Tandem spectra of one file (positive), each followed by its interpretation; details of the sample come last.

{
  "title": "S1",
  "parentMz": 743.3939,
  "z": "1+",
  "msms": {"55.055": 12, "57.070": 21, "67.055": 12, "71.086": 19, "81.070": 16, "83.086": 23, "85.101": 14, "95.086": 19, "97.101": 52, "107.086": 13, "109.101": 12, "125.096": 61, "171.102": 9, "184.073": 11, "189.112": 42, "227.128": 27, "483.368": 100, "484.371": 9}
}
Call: Tentatively the lipid PI 25:1;O2 (C34H63O15P, [M+H]+). Estimated probability 0.65. Retention 313 s.
Assigned peaks: 55.055 C4H7+; 57.070 C4H9+; 67.055 C5H7+; 71.086 C5H11+; 81.070 C6H9+; 83.086 C6H11+; 85.101 C6H13+; 95.086 C7H11+; 97.101 C7H13+; 107.086 C8H11+; 109.101 C8H13+; 171.102 C9H15O3+; 184.073 C9H12O4+•; 189.112 C9H17O4+; 227.128 C12H19O4+; 483.368 C28H51O6+

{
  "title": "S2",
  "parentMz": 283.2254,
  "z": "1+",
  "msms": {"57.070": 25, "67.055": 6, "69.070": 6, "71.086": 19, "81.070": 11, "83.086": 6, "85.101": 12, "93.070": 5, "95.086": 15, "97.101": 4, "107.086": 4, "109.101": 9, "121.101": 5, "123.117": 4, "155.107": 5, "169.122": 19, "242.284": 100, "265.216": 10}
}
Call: Composition C17H31O3+; not identified further. This scan alone may not settle the call. Estimated probability 0.91. Retention 315 s.
Assigned peaks: 57.070 C4H9+; 67.055 C5H7+; 69.070 C5H9+; 71.086 C5H11+; 81.070 C6H9+; 83.086 C6H11+; 85.101 C6H13+; 93.070 C7H9+; 95.086 C7H11+; 97.101 C7H13+; 107.086 C8H11+; 109.101 C8H13+; 155.107 C9H15O2+; 169.122 C10H17O2+; 265.216 C17H29O2+ (loss of H2O)

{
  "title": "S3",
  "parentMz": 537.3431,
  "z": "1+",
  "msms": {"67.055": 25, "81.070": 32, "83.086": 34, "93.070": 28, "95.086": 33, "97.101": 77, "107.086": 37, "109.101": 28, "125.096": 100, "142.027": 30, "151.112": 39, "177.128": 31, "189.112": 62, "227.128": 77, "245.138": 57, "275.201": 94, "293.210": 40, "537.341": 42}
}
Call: Formula candidates: C30H49O8+ 0.88. If right, neutral C30H48O8, [M+H]+. If C30H49O8+: fragments: 293.210 C18H29O3+, 275.201 C18H27O2+, 245.138 C12H21O5+, 227.128 C12H19O4+, 189.112 C9H17O4+, 177.128 C12H17O+, 151.112 C10H15O+, 109.101 C8H13+, 107.086 C8H11+, 97.101 C7H13+, 95.086 C7H11+, 93.070 C7H9+, 83.086 C6H11+, 81.070 C6H9+, 67.055 C5H7+. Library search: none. Retention 314 s.

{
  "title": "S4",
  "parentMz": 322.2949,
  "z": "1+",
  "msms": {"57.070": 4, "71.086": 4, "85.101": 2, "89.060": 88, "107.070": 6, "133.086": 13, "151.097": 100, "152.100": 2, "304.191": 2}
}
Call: [M+NH4]+ of C17H36O4; probably 2-[2-(2-undecoxyethoxy)ethoxy]ethanol, CCCCCCCCCCCOCCOCCOCCO or a near isomer. Class: Organooxygen compounds. Estimated probability 0.71. Retention 320 s.
Ranked candidates for C17H36O4 [M+NH4]+: 2-[2-(2-undecoxyethoxy)ethoxy]ethanol, CCCCCCCCCCCOCCOCCOCCO 0.71; something else 0.29
Assigned peaks: 57.070 C4H9+; 107.070 C4H11O3+; 151.097 C6H15O4+

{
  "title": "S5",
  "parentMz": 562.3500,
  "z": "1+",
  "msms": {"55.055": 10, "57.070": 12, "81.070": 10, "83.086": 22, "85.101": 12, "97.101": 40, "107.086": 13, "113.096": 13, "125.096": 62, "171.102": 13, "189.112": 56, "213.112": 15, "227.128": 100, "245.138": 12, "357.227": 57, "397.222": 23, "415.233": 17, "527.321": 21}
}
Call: Small ions: 107.086 C8H11+, 97.101 C7H13+, 85.101 C6H13+, 83.086 C6H11+, 81.070 C6H9+, 57.070 C4H9+, 55.055 C4H7+. Formula candidates: C30H48N3O7+ 0.17. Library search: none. Retention 313 s.

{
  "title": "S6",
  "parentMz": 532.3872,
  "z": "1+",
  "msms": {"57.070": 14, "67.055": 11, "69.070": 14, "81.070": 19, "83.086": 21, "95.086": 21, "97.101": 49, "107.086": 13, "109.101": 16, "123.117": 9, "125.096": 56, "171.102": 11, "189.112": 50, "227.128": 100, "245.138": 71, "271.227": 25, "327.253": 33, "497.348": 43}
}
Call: Ion formula probably C28H54NO8+. Retention 320 s.
Assigned peaks: 57.070 C4H9+; 67.055 C5H7+; 69.070 C5H9+; 81.070 C6H9+; 83.086 C6H11+; 95.086 C7H11+; 97.101 C7H13+; 107.086 C8H11+; 109.101 C8H13+; 123.117 C9H15+; 171.102 C9H15O3+; 189.112 C9H17O4+; 227.128 C12H19O4+; 245.138 C12H21O5+; 271.227 C16H31O3+; 327.253 C19H35O4+; 497.348 C28H49O7+ (loss of H2O + NH3)

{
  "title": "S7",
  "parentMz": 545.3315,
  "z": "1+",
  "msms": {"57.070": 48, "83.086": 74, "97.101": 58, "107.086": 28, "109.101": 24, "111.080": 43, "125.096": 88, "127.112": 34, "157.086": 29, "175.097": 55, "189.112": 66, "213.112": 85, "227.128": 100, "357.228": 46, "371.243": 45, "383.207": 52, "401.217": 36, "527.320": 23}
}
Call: Ion formula probably C28H49O10+. Retention 316 s.
Assigned peaks: 57.070 C4H9+; 83.086 C6H11+; 97.101 C7H13+; 107.086 C8H11+; 109.101 C8H13+; 111.080 C7H11O+; 127.112 C8H15O+; 157.086 C8H13O3+; 175.097 C8H15O4+; 189.112 C9H17O4+; 213.112 C11H17O4+; 227.128 C12H19O4+; 357.228 C19H33O6+; 371.243 C20H35O6+; 383.207 C20H31O7+; 401.217 C20H33O8+; 527.320 C28H47O9+ (loss of H2O)

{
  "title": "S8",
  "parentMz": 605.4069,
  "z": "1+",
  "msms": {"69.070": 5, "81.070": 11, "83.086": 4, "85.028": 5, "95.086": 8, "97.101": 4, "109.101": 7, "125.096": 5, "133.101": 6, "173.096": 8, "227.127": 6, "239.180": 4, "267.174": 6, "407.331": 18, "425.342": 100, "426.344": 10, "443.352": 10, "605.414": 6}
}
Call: Ion formula probably C35H57O8+. Estimated probability 0.56. Retention 315 s.
Assigned peaks: 69.070 C5H9+; 81.070 C6H9+; 83.086 C6H11+; 85.028 C4H5O2+; 95.086 C7H11+; 97.101 C7H13+; 109.101 C8H13+; 173.096 C12H13O+; 227.127 C12H19O4+; 239.180 C18H23+; 267.174 C19H23O+; 407.331 C29H43O+; 425.342 C29H45O2+; 443.352 C29H47O3+

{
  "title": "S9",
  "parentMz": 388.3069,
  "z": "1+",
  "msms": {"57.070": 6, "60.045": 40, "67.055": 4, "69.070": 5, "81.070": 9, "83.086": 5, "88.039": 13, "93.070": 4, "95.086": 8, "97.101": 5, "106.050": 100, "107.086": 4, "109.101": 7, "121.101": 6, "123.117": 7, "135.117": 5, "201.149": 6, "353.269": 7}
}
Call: Ion formula probably C21H42NO5+. Estimated probability 0.65. Retention 315 s.
Assigned peaks: 57.070 C4H9+; 60.045 C2H6NO+; 67.055 C5H7+; 69.070 C5H9+; 81.070 C6H9+; 83.086 C6H11+; 88.039 C3H6NO2+; 93.070 C7H9+; 95.086 C7H11+; 97.101 C7H13+; 106.050 C3H8NO3+; 109.101 C8H13+; 123.117 C9H15+; 135.117 C10H15+; 201.149 C11H21O3+; 353.269 C21H37O4+ (loss of H2O + NH3)

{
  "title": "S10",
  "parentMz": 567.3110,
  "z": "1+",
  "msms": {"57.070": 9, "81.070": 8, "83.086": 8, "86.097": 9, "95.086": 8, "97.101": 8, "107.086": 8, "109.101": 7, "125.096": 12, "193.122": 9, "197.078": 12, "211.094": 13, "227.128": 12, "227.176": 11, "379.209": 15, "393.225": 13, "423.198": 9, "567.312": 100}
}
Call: Small ions: 109.101 C8H13+, 107.086 C8H11+, 97.101 C7H13+, 95.086 C7H11+, 86.097 C5H12N+, 83.086 C6H11+, 81.070 C6H9+, 57.070 C4H9+. No formula scored well. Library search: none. Retention 316 s.

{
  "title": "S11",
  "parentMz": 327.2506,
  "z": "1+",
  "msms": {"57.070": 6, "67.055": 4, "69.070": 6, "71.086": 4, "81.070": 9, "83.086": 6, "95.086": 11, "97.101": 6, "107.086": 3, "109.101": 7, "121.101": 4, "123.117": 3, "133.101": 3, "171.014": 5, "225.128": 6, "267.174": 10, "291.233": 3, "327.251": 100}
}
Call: Tentatively 2-[2-(2-undecoxyethoxy)ethoxy]ethanol, CCCCCCCCCCCOCCOCCOCCO or a related isomer (C17H36O4, [M+Na]+). This ion alone may not settle the call. Estimated probability 0.65. Retention 320 s.
Assigned peaks: 57.070 C4H9+; 67.055 C5H7+; 69.070 C5H9+; 71.086 C5H11+; 81.070 C6H9+; 83.086 C6H11+; 95.086 C7H11+; 97.101 C7H13+; 107.086 C8H11+; 109.101 C8H13+; 123.117 C9H15+; 327.251 precursor

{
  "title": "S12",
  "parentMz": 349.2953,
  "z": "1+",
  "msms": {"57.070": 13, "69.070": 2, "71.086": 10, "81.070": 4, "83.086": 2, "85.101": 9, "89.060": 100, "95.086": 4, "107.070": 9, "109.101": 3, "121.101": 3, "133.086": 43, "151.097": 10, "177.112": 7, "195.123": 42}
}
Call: Tentatively 2-[2-[2-(2-undecoxyethoxy)ethoxy]ethoxy]ethanol, CCCCCCCCCCCOCCOCCOCCOCCO or a related isomer (C19H40O5, [M+H]+). Class: Organooxygen compounds. Estimated probability 0.54. Retention 320 s.
Ranked candidates for C19H40O5 [M+H]+: 2-[2-[2-(2-undecoxyethoxy)ethoxy]ethoxy]ethanol, CCCCCCCCCCCOCCOCCOCCOCCO 0.54; 2-[2-[2-[2-(3-methyldecoxy)ethoxy]ethoxy]ethoxy]ethanol, CCCCCCCC(C)CCOCCOCCOCCOCCO 0.05; something else 0.41
Assigned peaks: 57.070 C4H9+; 71.086 C5H11+; 85.101 C6H13+; 95.086 C7H11+; 107.070 C4H11O3+; 151.097 C6H15O4+; 195.123 C8H19O5+

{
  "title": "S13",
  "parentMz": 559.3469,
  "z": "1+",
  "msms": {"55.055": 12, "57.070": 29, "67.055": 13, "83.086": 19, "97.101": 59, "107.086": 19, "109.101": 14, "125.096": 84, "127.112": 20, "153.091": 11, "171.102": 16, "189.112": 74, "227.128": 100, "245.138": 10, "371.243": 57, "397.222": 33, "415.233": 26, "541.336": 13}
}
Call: Ion formula probably C29H51O10+. Retention 320 s.
Assigned peaks: 55.055 C4H7+; 57.070 C4H9+; 67.055 C5H7+; 83.086 C6H11+; 97.101 C7H13+; 107.086 C8H11+; 109.101 C8H13+; 127.112 C8H15O+; 153.091 C9H13O2+; 171.102 C9H15O3+; 189.112 C9H17O4+; 227.128 C12H19O4+; 245.138 C12H21O5+; 371.243 C20H35O6+; 397.222 C21H33O7+; 415.233 C21H35O8+; 541.336 C29H49O9+ (loss of H2O)

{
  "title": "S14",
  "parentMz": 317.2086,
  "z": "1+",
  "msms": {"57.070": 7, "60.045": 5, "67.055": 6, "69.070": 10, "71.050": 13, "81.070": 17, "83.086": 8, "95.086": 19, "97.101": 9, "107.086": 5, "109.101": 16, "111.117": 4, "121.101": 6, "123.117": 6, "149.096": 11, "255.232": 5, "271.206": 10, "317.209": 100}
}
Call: C18H30NaO3+; most likely C18H30O3 as [M+Na]+. No structure assigned. Class: Fatty Acyls. This ion alone may not settle the call. Estimated probability 0.78. Retention 318 s.
Assigned peaks: 57.070 C4H9+; 67.055 C5H7+; 69.070 C5H9+; 71.050 C4H7O+; 81.070 C6H9+; 83.086 C6H11+; 95.086 C7H11+; 97.101 C7H13+; 107.086 C8H11+; 109.101 C8H13+; 111.117 C8H15+; 123.117 C9H15+; 149.096 C10H13O+; 317.209 precursor

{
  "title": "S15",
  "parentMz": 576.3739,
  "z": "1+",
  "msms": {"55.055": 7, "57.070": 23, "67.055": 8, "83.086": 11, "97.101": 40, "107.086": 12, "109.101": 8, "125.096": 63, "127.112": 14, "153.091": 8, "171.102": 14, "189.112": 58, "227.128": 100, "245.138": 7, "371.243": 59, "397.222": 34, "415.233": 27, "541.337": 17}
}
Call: Ion formula probably C29H54NO10+. Retention 319 s.
Assigned peaks: 55.055 C4H7+; 57.070 C4H9+; 67.055 C5H7+; 83.086 C6H11+; 97.101 C7H13+; 107.086 C8H11+; 109.101 C8H13+; 127.112 C8H15O+; 153.091 C9H13O2+; 171.102 C9H15O3+; 189.112 C9H17O4+; 227.128 C12H19O4+; 245.138 C12H21O5+; 371.243 C20H35O6+; 415.233 C21H35O8+; 541.337 C29H49O9+ (loss of H2O + NH3)

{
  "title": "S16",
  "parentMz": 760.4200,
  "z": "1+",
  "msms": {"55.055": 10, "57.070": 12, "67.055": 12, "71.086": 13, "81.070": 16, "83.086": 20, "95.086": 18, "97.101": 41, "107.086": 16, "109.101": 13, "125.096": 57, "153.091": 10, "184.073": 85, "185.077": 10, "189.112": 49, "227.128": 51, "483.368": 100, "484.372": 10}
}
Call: Small ions: 109.101 C8H13+, 107.086 C8H11+, 97.101 C7H13+, 95.086 C7H11+, 83.086 C6H11+, 81.070 C6H9+, 71.086 C5H11+, 67.055 C5H7+, 57.070 C4H9+, 55.055 C4H7+. No formula scored well. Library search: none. Retention 314 s.

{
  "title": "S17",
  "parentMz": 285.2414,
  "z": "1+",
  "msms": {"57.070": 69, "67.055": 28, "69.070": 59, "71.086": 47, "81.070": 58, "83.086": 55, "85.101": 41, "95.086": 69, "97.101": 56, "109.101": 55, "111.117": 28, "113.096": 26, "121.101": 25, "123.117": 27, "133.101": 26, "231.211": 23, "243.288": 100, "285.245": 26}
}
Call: Composition C17H33O3+; not identified further. Estimated probability 1.00. Retention 321 s.
Assigned peaks: 57.070 C4H9+; 67.055 C5H7+; 69.070 C5H9+; 71.086 C5H11+; 81.070 C6H9+; 83.086 C6H11+; 85.101 C6H13+; 95.086 C7H11+; 97.101 C7H13+; 109.101 C8H13+; 111.117 C8H15+; 113.096 C7H13O+; 123.117 C9H15+; 231.211 C17H27+ (loss of 3 H2O); 285.245 precursor

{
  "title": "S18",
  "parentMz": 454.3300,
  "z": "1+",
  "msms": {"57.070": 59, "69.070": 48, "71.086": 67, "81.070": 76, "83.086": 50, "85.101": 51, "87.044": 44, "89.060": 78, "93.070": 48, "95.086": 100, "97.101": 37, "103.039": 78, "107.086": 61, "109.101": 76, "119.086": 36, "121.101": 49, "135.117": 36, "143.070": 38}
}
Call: Ion formula probably C29H44NO3+. This ion alone may not settle the call. Estimated probability 0.65. Retention 314 s.
Assigned peaks: 57.070 C4H9+; 69.070 C5H9+; 71.086 C5H11+; 81.070 C6H9+; 83.086 C6H11+; 85.101 C6H13+; 87.044 C4H7O2+; 93.070 C7H9+; 95.086 C7H11+; 97.101 C7H13+; 103.039 C4H7O3+; 107.086 C8H11+; 109.101 C8H13+; 119.086 C9H11+; 135.117 C10H15+; 143.070 C7H11O3+

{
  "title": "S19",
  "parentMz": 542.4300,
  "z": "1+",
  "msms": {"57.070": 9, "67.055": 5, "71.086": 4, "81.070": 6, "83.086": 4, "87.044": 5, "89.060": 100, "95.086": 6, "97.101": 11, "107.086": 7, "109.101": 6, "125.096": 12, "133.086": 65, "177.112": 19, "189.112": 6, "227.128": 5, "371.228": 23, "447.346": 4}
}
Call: Tentatively CCCCCCCCCCCOCCOCCOCCOCCOCCOCCOCCOCCO or a related isomer (C27H56O9, [M+NH4]+). Class: Organooxygen compounds. Estimated probability 0.52. Retention 317 s.
Ranked candidates for C27H56O9 [M+NH4]+: CCCCCCCCCCCOCCOCCOCCOCCOCCOCCOCCOCCO 0.42; something else 0.58
Assigned peaks: 57.070 C4H9+; 67.055 C5H7+; 71.086 C5H11+; 81.070 C6H9+; 83.086 C6H11+; 87.044 C4H7O2+; 89.060 C4H9O2+; 95.086 C7H11+; 97.101 C7H13+; 107.086 C8H11+; 109.101 C8H13+; 177.112 C8H17O4+; 189.112 C9H17O4+; 227.128 C12H19O4+; 371.228 C16H35O9+

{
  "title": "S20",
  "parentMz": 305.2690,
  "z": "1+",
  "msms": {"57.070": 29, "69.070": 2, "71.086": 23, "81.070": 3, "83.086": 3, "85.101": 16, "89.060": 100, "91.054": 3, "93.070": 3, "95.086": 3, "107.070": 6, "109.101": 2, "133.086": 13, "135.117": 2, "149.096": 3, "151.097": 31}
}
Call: [M+H]+ of C17H36O4; probably 2-[2-(2-undecoxyethoxy)ethoxy]ethanol, CCCCCCCCCCCOCCOCCOCCO or a near isomer. Estimated probability 0.70. Retention 321 s.
Ranked candidates for C17H36O4 [M+H]+: 2-[2-(2-undecoxyethoxy)ethoxy]ethanol, CCCCCCCCCCCOCCOCCOCCO 0.70; 2-[2-[2-(2-methyldecoxy)ethoxy]ethoxy]ethanol, CCCCCCCCC(C)COCCOCCOCCO 0.04; something else 0.26
Assigned peaks: 57.070 C4H9+; 71.086 C5H11+; 85.101 C6H13+; 107.070 C4H11O3+; 151.097 C6H15O4+

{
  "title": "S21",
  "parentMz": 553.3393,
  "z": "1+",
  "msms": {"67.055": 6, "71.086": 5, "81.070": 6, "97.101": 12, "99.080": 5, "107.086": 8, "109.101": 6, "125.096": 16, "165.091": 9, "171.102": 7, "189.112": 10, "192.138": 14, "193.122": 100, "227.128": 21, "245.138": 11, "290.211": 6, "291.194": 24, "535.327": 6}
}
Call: Formula candidates: C30H49O9+ 0.57; C31H45N4O5+ 0.15; C29H50N2O6P+ 0.10. If C30H49O9+: main product ions: 535.327 C30H47O8+, 291.194 C18H27O3+, 245.138 C12H21O5+, 227.128 C12H19O4+, 193.122 C12H17O2+, 189.112 C9H17O4+, 171.102 C9H15O3+, 165.091 C10H13O2+, 109.101 C8H13+, 107.086 C8H11+, 99.080 C6H11O+, 97.101 C7H13+, 81.070 C6H9+, 71.086 C5H11+, 67.055 C5H7+. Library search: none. Retention 317 s.

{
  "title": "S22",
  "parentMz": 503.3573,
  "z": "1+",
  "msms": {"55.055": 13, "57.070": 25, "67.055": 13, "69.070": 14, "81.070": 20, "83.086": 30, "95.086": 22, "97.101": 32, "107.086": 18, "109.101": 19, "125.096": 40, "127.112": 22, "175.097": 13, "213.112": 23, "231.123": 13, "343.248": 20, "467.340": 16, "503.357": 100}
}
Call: Tentatively CCCCCCCCCCCOCCOCCOCCOCCOCCOCCOCCO or a related isomer (C25H52O8, [M+Na]+). This ion alone may not settle the call. Estimated probability 0.50. Retention 318 s.
Assigned peaks: 55.055 C4H7+; 57.070 C4H9+; 67.055 C5H7+; 69.070 C5H9+; 81.070 C6H9+; 83.086 C6H11+; 95.086 C7H11+; 97.101 C7H13+; 107.086 C8H11+; 109.101 C8H13+; 127.112 C8H15O+; 175.097 C8H15O4+; 213.112 C11H17O4+; 231.123 C11H19O5+; 503.357 precursor

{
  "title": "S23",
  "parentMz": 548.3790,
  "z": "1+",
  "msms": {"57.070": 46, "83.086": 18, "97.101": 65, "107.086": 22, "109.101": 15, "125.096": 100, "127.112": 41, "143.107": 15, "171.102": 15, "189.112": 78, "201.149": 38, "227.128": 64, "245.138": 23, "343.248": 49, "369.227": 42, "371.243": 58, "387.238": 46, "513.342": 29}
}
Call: Ion formula probably C28H54NO9+. Retention 319 s.
Assigned peaks: 57.070 C4H9+; 83.086 C6H11+; 97.101 C7H13+; 107.086 C8H11+; 109.101 C8H13+; 127.112 C8H15O+; 143.107 C8H15O2+; 171.102 C9H15O3+; 189.112 C9H17O4+; 201.149 C11H21O3+; 227.128 C12H19O4+; 245.138 C12H21O5+; 343.248 C19H35O5+; 371.243 C20H35O6+; 387.238 C20H35O7+; 513.342 C28H49O8+ (loss of H2O + NH3)

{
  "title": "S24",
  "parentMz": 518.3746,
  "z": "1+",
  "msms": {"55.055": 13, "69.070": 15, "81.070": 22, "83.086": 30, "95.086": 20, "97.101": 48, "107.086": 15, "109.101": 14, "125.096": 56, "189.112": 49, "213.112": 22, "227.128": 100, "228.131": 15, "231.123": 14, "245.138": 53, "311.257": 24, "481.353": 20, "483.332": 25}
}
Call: Small ions: 109.101 C8H13+, 107.086 C8H11+, 97.101 C7H13+, 95.086 C7H11+, 83.086 C6H11+, 81.070 C6H9+, 69.070 C5H9+, 55.055 C4H7+. No formula scored well. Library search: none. Retention 316 s.

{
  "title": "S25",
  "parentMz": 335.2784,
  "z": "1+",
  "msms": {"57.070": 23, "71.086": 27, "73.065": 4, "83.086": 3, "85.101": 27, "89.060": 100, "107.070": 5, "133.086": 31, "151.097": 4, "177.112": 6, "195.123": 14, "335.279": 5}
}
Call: Tentatively 2-[2-[2-(2-decoxyethoxy)ethoxy]ethoxy]ethanol, CCCCCCCCCCOCCOCCOCCOCCO or a related isomer (C18H38O5, [M+H]+). Estimated probability 0.70. Retention 313 s.
Ranked candidates for C18H38O5 [M+H]+: 2-[2-[2-(2-decoxyethoxy)ethoxy]ethoxy]ethanol, CCCCCCCCCCOCCOCCOCCOCCO 0.70; something else 0.30
Assigned peaks: 57.070 C4H9+; 71.086 C5H11+; 85.101 C6H13+; 107.070 C4H11O3+; 151.097 C6H15O4+; 195.123 C8H19O5+; 335.279 precursor

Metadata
Organism or sample type: Homo sapiens
Acquired on: Q Exactive
Study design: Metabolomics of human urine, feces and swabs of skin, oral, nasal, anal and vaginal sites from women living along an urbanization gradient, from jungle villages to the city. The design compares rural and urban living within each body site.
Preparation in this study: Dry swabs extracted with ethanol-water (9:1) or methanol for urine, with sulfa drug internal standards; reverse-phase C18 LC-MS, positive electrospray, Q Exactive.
Method: C18 positive ESI, Q Exactive
Extract: ethanol-water (9:1)
Clinical group: healthy
Material: anal region
Project: Amerindians UrbanizationGradient
